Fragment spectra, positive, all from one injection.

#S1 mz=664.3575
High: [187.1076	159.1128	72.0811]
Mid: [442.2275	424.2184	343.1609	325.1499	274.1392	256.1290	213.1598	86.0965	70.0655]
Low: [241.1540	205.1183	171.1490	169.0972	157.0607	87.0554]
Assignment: By mass alone: 87.0554 C3H7N2O+, 86.0965 C5H12N+, 72.0811 C4H10N+, 70.0655 C4H8N+. Commonly read as 86.0965 (leucine or isoleucine immonium), 70.0655 (proline immonium), though other structures fit. RT 104 s.

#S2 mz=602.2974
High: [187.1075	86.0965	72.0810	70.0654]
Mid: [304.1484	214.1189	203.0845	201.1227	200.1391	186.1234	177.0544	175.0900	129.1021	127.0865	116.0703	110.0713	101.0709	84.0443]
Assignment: By mass alone: 116.0703 C5H10NO2+, 101.0709 C4H9N2O+, 86.0965 C5H12N+, 84.0443 C4H6NO+, 72.0810 C4H10N+, 70.0654 C4H8N+. Commonly read as 86.0965 (leucine or isoleucine immonium), 84.0443 (glutamate or glutamine fragment), 70.0654 (proline immonium), though other structures fit. RT 106 s.

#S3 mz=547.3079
High: [230.1133 [C9H16N3O4+]	201.1232 [C9H17N2O3+]	173.1284 [C8H17N2O2+]	86.0965 [C5H12N+]	72.0810 [C4H10N+]]
Mid: [300.1910 [C14H26N3O4+]	248.1237 [C9H18N3O5+]	231.0972	228.1342 [C10H18N3O3+]	213.0867	187.1078 [C8H15N2O3+]	159.1129 [C7H15N2O2+]	120.0656	117.1023 [C5H13N2O+]	101.0709 [C4H9N2O+]	84.0808 [C5H10N+]	84.0445 [C4H6NO+]	70.0654 [C4H8N+]]
Assignment: Tentative composition C23H43N6O9+. RT 109 s.

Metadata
Source: Mus musculus
Acquired on: Q Exactive
Preparation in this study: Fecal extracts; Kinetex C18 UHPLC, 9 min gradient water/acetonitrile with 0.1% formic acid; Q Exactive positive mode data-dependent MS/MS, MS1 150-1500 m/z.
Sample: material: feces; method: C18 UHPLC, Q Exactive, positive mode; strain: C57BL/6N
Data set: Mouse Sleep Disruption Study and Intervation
